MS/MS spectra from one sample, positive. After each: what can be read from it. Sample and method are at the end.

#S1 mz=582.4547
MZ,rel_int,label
81.0704,21,
83.0860,22,
85.0764,12,
85.1016,69,C6H13+
87.0445,180,C4H7O2+
89.0601,356,C4H9O2+
90.0633,14,
95.0859,26,
97.1015,25,
101.0600,14,
109.1014,14,
110.0715,19,
111.1171,15,
115.0754,22,
117.0911,21,
133.0858,225,C6H13O3+
177.1120,72,C8H17O4+
221.1376,13,
269.2472,27,
283.2627,1000,C18H35O2+
284.2660,239,
285.2709,19,
327.2004,30,
400.3285,25,
401.3321,18,
447.3459,13,
537.4360,29,
567.4452,14,
-> [M+NH4]+ of C30H60O9; probably CCCCCCCCCCCCCCCC(=O)OCCOCCOCCOCCOCCOCCOCCO or a near isomer. Observed at 5.9 min.
Possible structures for C30H60O9 [M+NH4]+ (probability): CCCCCCCCCCCCCCCC(=O)OCCOCCOCCOCCOCCOCCOCCO, p=71%; something else, p=29%

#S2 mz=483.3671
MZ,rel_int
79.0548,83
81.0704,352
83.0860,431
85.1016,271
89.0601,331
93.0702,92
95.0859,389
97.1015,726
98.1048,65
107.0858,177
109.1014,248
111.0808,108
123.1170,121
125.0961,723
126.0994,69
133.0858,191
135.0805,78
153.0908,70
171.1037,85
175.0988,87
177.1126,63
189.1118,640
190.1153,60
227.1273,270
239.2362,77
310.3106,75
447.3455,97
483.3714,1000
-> Neutral losses: 2 H2O to 447.3455. Tentative formulas, best first: C28H51O6+ 0.87. The first would be C28H50O6 as [M+H]+. Under C28H51O6+: fragments: 447.3455 C28H47O4+, 239.2362 C16H31O+, 227.1273 C12H19O4+, 189.1118 C9H17O4+, 153.0908 C9H13O2+, 135.0805 C9H11O+, 123.1170 C9H15+, 111.0808 C7H11O+, 109.1014 C8H13+, 107.0858 C8H11+, 97.1015 C7H13+, 95.0859 C7H11+, 93.0702 C7H9+, 85.1016 C6H13+, 83.0860 C6H11+, 81.0704 C6H9+, 79.0548 C6H7+. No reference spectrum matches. Observed at 5.9 min.

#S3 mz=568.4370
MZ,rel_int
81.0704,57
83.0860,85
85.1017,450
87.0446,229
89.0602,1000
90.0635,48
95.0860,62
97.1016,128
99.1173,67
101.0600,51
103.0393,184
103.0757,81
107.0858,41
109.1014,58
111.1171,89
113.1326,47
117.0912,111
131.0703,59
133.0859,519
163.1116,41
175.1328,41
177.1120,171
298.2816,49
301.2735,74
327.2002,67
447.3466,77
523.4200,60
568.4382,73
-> Low-mass fragments fit 133.0859 C6H13O3+, 131.0703 C6H11O3+, 117.0912 C6H13O2+, 111.1171 C8H15+, 109.1014 C8H13+, 103.0757 C5H11O2+, 103.0393 C4H7O3+, 101.0600 C5H9O2+, 99.1173 C7H15+, 97.1016 C7H13+, 95.0860 C7H11+, 89.0602 C4H9O2+, 87.0446 C4H7O2+, 85.1017 C6H13+, 83.0860 C6H11+, 81.0704 C6H9+. Commonly read as 133.0859 (polyethylene glycol unit), 89.0602 (polyethylene glycol unit), though other structures fit. No formula scored well. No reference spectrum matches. Observed at 5.9 min.

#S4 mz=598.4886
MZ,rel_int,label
83.0860,42,C6H11+
85.1016,170,C6H13+
87.0445,50,C4H7O2+
89.0601,1000,
90.0634,46,
97.1015,60,C7H13+
99.1171,21,
101.0600,16,
111.1170,29,
117.0911,59,C6H13O2+
125.1325,14,
131.0702,19,
133.0858,553,
134.0891,42,
177.1119,182,
178.1152,18,
211.2419,17,
221.1380,30,
239.1481,14,
283.1747,21,
299.2938,48,C19H39O2+
327.2004,15,
343.3198,31,
371.2270,61,C16H35O9+
447.3466,17,
581.4617,74,C31H65O9+ (NH3 lost)
582.4655,35,
598.4899,18,C31H68NO9+ (precursor)
-> Tentatively CCCCCCCCCCCCCCCOCCOCCOCCOCCOCCOCCOCCOCCO or a related isomer (C31H64O9, [M+NH4]+). Class: Organooxygen compounds. Observed at 5.9 min.
Possible structures for C31H64O9 [M+NH4]+ (probability): CCCCCCCCCCCCCCCOCCOCCOCCOCCOCCOCCOCCOCCO, p=68%; something else, p=32%

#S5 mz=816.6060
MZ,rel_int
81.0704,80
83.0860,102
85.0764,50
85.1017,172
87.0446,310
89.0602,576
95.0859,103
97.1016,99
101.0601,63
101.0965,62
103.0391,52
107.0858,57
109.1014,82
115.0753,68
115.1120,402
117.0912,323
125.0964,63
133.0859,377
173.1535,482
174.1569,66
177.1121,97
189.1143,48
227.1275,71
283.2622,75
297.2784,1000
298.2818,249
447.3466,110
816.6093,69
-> Low-mass fragments fit 133.0859 C6H13O3+, 117.0912 C6H13O2+, 115.1120 C7H15O+, 115.0753 C6H11O2+, 109.1014 C8H13+, 107.0858 C8H11+, 103.0391 C4H7O3+, 101.0965 C6H13O+, 101.0601 C5H9O2+, 97.1016 C7H13+, 95.0859 C7H11+, 89.0602 C4H9O2+, 87.0446 C4H7O2+, 85.1017 C6H13+, 85.0764 C4H9N2+, 83.0860 C6H11+, 81.0704 C6H9+. Commonly read as 133.0859 (polyethylene glycol unit), 89.0602 (polyethylene glycol unit), though other structures fit. No formula scored well. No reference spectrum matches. Observed at 5.9 min.

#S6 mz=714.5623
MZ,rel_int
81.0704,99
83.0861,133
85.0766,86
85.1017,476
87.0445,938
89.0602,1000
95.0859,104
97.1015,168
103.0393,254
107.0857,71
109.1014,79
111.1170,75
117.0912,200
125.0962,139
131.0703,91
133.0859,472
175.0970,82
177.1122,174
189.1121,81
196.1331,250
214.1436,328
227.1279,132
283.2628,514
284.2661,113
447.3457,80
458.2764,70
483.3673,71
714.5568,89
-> Low-mass fragments fit 133.0859 C6H13O3+, 131.0703 C6H11O3+, 117.0912 C6H13O2+, 111.1170 C8H15+, 109.1014 C8H13+, 107.0857 C8H11+, 103.0393 C4H7O3+, 97.1015 C7H13+, 95.0859 C7H11+, 89.0602 C4H9O2+, 87.0445 C4H7O2+, 85.1017 C6H13+, 85.0766 C4H9N2+, 83.0861 C6H11+, 81.0704 C6H9+. Commonly read as 133.0859 (polyethylene glycol unit), 89.0602 (polyethylene glycol unit), though other structures fit. No formula scored well. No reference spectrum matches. Observed at 5.9 min.

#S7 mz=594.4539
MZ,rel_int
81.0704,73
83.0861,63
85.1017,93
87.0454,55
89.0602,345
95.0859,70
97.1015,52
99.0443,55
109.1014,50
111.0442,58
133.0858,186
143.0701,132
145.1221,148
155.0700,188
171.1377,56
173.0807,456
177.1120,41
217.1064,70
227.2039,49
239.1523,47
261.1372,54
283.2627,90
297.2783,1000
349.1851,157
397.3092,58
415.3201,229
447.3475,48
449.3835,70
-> Low-mass fragments fit 133.0858 C6H13O3+, 111.0442 C6H7O2+, 99.0443 C5H7O2+, 97.1015 C7H13+, 95.0859 C7H11+, 89.0602 C4H9O2+, 85.1017 C6H13+, 83.0861 C6H11+, 81.0704 C6H9+. Commonly read as 133.0858 (polyethylene glycol unit), 89.0602 (polyethylene glycol unit), though other structures fit. No formula scored well. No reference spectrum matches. Observed at 5.9 min.

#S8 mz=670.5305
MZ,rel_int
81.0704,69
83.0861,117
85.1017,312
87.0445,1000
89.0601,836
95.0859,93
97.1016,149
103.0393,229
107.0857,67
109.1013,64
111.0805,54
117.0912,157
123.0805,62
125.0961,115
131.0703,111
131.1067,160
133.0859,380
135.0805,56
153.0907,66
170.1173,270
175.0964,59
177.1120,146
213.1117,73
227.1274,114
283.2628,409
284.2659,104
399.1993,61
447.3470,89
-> Low-mass fragments fit 135.0805 C9H11O+, 133.0859 C6H13O3+, 131.1067 C7H15O2+, 131.0703 C6H11O3+, 117.0912 C6H13O2+, 111.0805 C7H11O+, 109.1013 C8H13+, 107.0857 C8H11+, 103.0393 C4H7O3+, 97.1016 C7H13+, 95.0859 C7H11+, 89.0601 C4H9O2+, 87.0445 C4H7O2+, 85.1017 C6H13+, 83.0861 C6H11+, 81.0704 C6H9+. Commonly read as 133.0859 (polyethylene glycol unit), 89.0601 (polyethylene glycol unit), though other structures fit. No formula scored well. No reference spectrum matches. Observed at 5.9 min.

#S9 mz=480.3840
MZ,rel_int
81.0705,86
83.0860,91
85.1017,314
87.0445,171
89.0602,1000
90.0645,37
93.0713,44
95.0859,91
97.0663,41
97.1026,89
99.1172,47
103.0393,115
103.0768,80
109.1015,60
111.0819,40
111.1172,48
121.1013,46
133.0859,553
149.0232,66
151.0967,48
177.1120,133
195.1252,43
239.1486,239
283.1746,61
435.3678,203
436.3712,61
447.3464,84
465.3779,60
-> Low-mass fragments fit 133.0859 C6H13O3+, 109.1015 C8H13+, 103.0393 C4H7O3+, 95.0859 C7H11+, 89.0602 C4H9O2+, 87.0445 C4H7O2+, 85.1017 C6H13+, 83.0860 C6H11+, 81.0705 C6H9+. Commonly read as 133.0859 (polyethylene glycol unit), 89.0602 (polyethylene glycol unit), though other structures fit. No formula scored well. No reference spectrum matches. Observed at 5.9 min.

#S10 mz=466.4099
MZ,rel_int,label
83.0860,37,
85.1017,166,C6H13+
86.1050,12,
87.0446,19,
89.0602,1000,
90.0634,47,
97.1015,45,C7H13+
99.1171,21,
107.0704,19,
111.1170,26,
117.0912,21,
133.0859,579,
134.0892,45,
151.0963,51,C6H15O4+
177.1119,123,
178.1156,13,
195.1224,37,
211.2422,12,
221.1383,10,
239.1486,281,C10H23O6+
240.1521,35,
299.2940,32,
343.3199,13,
405.3566,11,
447.3455,16,
449.3833,223,C25H53O6+ (NH3 lost)
450.3864,83,
-> Tentatively CCCCCCCCCCCCCCCOCCOCCOCCOCCOCCO or a related isomer (C25H52O6, [M+NH4]+). Class: Organooxygen compounds. Observed at 5.9 min.
Possible structures for C25H52O6 [M+NH4]+ (probability): CCCCCCCCCCCCCCCOCCOCCOCCOCCOCCO, p=54%; something else, p=46%

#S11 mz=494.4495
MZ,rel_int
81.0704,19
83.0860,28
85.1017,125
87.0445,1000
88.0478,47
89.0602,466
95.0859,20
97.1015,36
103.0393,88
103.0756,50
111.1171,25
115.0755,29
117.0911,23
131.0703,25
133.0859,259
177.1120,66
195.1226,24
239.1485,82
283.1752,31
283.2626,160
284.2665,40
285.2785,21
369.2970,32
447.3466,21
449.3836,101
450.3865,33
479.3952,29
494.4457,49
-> Low-mass fragments fit 133.0859 C6H13O3+, 103.0756 C5H11O2+, 103.0393 C4H7O3+, 89.0602 C4H9O2+, 87.0445 C4H7O2+, 85.1017 C6H13+. Commonly read as 133.0859 (polyethylene glycol unit), 89.0602 (polyethylene glycol unit), though other structures fit. No formula scored well. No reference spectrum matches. Observed at 5.9 min.

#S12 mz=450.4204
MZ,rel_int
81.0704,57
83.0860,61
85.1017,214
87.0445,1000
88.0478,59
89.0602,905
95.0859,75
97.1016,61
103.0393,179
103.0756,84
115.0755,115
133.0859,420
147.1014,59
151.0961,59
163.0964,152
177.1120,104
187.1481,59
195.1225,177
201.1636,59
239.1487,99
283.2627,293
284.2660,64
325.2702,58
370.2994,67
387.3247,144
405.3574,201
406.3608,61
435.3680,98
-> Low-mass fragments fit 147.1014 C7H15O3+, 133.0859 C6H13O3+, 115.0755 C6H11O2+, 103.0756 C5H11O2+, 103.0393 C4H7O3+, 97.1016 C7H13+, 95.0859 C7H11+, 89.0602 C4H9O2+, 87.0445 C4H7O2+, 85.1017 C6H13+, 83.0860 C6H11+, 81.0704 C6H9+. Commonly read as 133.0859 (polyethylene glycol unit), 89.0602 (polyethylene glycol unit), though other structures fit. No formula scored well. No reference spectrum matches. Observed at 5.9 min.

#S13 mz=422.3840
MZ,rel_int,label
81.0704,14,
83.0861,34,
85.1017,166,C6H13+
86.1049,12,
87.0445,17,
89.0602,1000,
90.0634,51,
95.0861,17,
97.1015,37,
99.1170,20,
107.0705,78,C4H11O3+
109.1013,16,
111.1170,24,
121.0648,25,
133.0859,441,
134.0892,31,
143.0703,11,
151.0964,68,C6H15O4+
177.1119,108,
180.9895,34,
195.1225,430,C8H19O5+
196.1257,44,
299.2941,20,
369.3150,15,
387.3252,105,
388.3285,39,
405.3574,281,C23H49O5+ (NH3 lost)
406.3607,93,
-> Tentatively 2-[2-[2-(2-pentadecoxyethoxy)ethoxy]ethoxy]ethanol, CCCCCCCCCCCCCCCOCCOCCOCCOCCO or a related isomer (C23H48O5, [M+NH4]+). Class: Organooxygen compounds. Observed at 5.9 min.
Possible structures for C23H48O5 [M+NH4]+ (probability): 2-[2-[2-(2-pentadecoxyethoxy)ethoxy]ethoxy]ethanol, CCCCCCCCCCCCCCCOCCOCCOCCOCCO, p=52%; something else, p=48%

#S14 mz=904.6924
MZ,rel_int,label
81.0703,11,
85.1017,24,
87.0445,59,C4H7O2+
89.0601,66,C4H9O2+
97.0653,11,
97.1015,49,C7H13+
99.0808,29,
101.0964,104,C6H13O+
115.0756,51,C6H11O2+
115.1119,644,C7H15O+
116.1152,49,
117.0911,418,C6H13O2+
118.0944,30,
133.0857,29,
157.1217,15,
159.1377,34,
173.1535,1000,C10H21O2+
174.1568,108,
175.1327,82,C9H19O3+
177.1121,11,
191.1635,11,
231.1952,104,C13H27O3+
232.1987,17,
233.1745,39,
289.2365,18,
447.3461,116,C28H47O4+
448.3495,29,
904.6904,21,C46H98NO15+ (precursor)
-> Best ion formula, uncertain: C46H98NO15+. Class: Organooxygen compounds. Observed at 5.9 min.
Possible structures for C46H94O15 [M+NH4]+ (probability): CCCCOCC(C)OCC(C)OCC(C)OCC(C)OCC(C)OCC(C)OCC(C)OCC(C)OCC(C)OCC(C)OCC(C)OCC(C)OCC(C)OCC(C)O, p=43%; CCCCOC(C)COC(C)COC(C)COC(C)COC(C)COC(C)COC(C)COC(C)COC(C)COC(C)COC(C)COC(C)COC(C)COC(C)CO, p=9%; something else, p=48%

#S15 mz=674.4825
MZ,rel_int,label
81.0704,139,C6H9+
83.0860,563,C6H11+
95.0859,187,C7H11+
97.1015,355,C7H13+
107.0857,122,C8H11+
109.1014,116,C8H13+
111.0806,300,C7H11O+
125.0961,499,
139.0751,108,C8H11O2+
157.0857,237,C8H13O3+
171.1013,97,C9H15O3+
175.0963,521,C8H15O4+
189.1119,565,C9H17O4+
213.1118,955,C11H17O4+
214.1152,129,
227.1274,1000,C12H19O4+
228.1309,137,
245.1378,105,C12H21O5+
383.2057,674,
384.2093,175,
401.2162,493,C20H33O8+
402.2198,123,
469.3517,321,C27H49O6+
470.3549,117,
483.3670,317,C28H51O6+ (C8H17NO4 lost)
484.3705,138,
639.4455,359,C36H63O9+ (H2O + NH3 lost)
640.4490,177,
-> Best ion formula, uncertain: C36H68NO10+. Observed at 5.9 min.

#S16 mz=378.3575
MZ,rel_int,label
81.0704,13,
83.0861,27,
85.1017,170,C6H13+
87.0445,14,
89.0602,1000,
90.0633,43,
95.0859,12,
97.1018,33,
99.1173,19,
107.0706,60,C4H11O3+
111.1172,15,
133.0859,263,
134.0895,16,
151.0964,705,C6H15O4+
152.0999,61,
361.3308,154,C21H45O4+ (NH3 lost)
362.3345,50,
363.3100,16,
-> Tentatively 2-[2-(2-pentadecoxyethoxy)ethoxy]ethanol, CCCCCCCCCCCCCCCOCCOCCOCCO or a related isomer (C21H44O4, [M+NH4]+). Class: Organooxygen compounds. Observed at 5.9 min.
Possible structures for C21H44O4 [M+NH4]+ (probability): 2-[2-(2-pentadecoxyethoxy)ethoxy]ethanol, CCCCCCCCCCCCCCCOCCOCCOCCO, p=66%; something else, p=34%

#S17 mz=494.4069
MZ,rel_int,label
81.0704,21,
83.0860,33,
85.1017,122,C6H13+
87.0445,1000,C4H7O2+
88.0478,49,
89.0602,349,
97.1016,40,C7H13+
103.0393,320,C4H7O3+
103.0757,220,C5H11O2+
111.1172,25,
117.0911,20,
121.0860,52,C5H13O3+
131.0703,57,C6H11O3+
133.0859,181,
147.0650,34,
147.1014,23,
177.1119,40,
195.1227,21,
207.1223,63,C9H19O5+
235.1169,28,
239.1486,28,
253.1278,40,C10H21O7+
283.2627,77,
369.2970,177,
370.3007,51,
447.3461,25,
449.3849,32,
477.3769,29,
-> Ion C26H56NO7+, likely [M+NH4]+ of C26H52O7; structure open. Observed at 5.9 min.
Possible structures for C26H52O7 [M+NH4]+ (probability): CCCCCCCCCCCCCCOCCOCCOCCOCCOCCOC(C)=O (in silico), p=6%; CCCCCCCCCCCCCCCC(=O)OCCOCCOCCOCCOCCO, p=4%; CCCCCCCCCCCCCCOCCOCCOCCOCCOCCC(=O)OC (in silico), p=3%; something else, p=87%

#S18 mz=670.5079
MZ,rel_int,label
81.0704,54,C6H9+
83.0860,114,C6H11+
85.1017,400,C6H13+
87.0445,351,C4H7O2+
89.0602,1000,C4H9O2+
95.0860,66,C7H11+
97.1015,161,C7H13+
99.1172,60,C7H15+
103.0393,642,C4H7O3+
103.0757,99,C5H11O2+
107.0858,59,C8H11+
111.1171,64,C8H15+
117.0911,172,C6H13O2+
125.0961,114,
131.0704,89,C6H11O3+
131.1067,104,C7H15O2+
133.0859,337,C6H13O3+
147.0650,77,C6H11O4+
170.1173,198,C9H16NO2+
177.1121,134,C8H17O4+
189.1121,85,C9H17O4+
227.1272,154,C12H19O4+
257.2474,77,C16H33O2+
283.2628,194,C18H35O2+
284.2661,73,
447.3473,79,
483.3678,63,
670.5145,62,C34H72NO11+ (precursor)
-> Best ion formula, uncertain: C34H72NO11+. This scan alone may not settle the call. Observed at 5.9 min.
Possible structures for C34H68O11 [M+NH4]+ (probability): CCCCCCCCCCCCCCCC(=O)OCCOCCOCCOCCOCCOCCOCCOCCOCCO, p=24%; something else, p=76%

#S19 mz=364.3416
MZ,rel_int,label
81.0703,14,
83.0859,27,
85.1017,169,C6H13+
86.1050,14,
87.0445,11,
89.0602,1000,
90.0634,48,
95.0860,13,
97.1016,33,
99.1174,16,
107.0706,54,C4H11O3+
109.1014,57,C8H13+
111.1171,26,
113.1328,12,
127.1481,11,
133.0859,269,
134.0892,20,
151.0964,697,C6H15O4+
152.0997,49,
285.2784,19,
347.3149,193,C20H43O4+ (NH3 lost)
348.3179,47,
-> Tentatively 2-[2-(2-tetradecoxyethoxy)ethoxy]ethanol, CCCCCCCCCCCCCCOCCOCCOCCO or a related isomer (C20H42O4, [M+NH4]+). Class: Organooxygen compounds. Observed at 5.9 min.
Possible structures for C20H42O4 [M+NH4]+ (probability): 2-[2-(2-tetradecoxyethoxy)ethoxy]ethanol, CCCCCCCCCCCCCCOCCOCCOCCO, p=61%; something else, p=39%

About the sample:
Listed for the study as a whole: Homo sapiens, environmental samples
Instrument: Orbitrap (Q-Exactive)
Study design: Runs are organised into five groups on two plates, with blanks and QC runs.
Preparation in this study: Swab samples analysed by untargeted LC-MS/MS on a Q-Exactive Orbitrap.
Sample: material: swab
MassIVE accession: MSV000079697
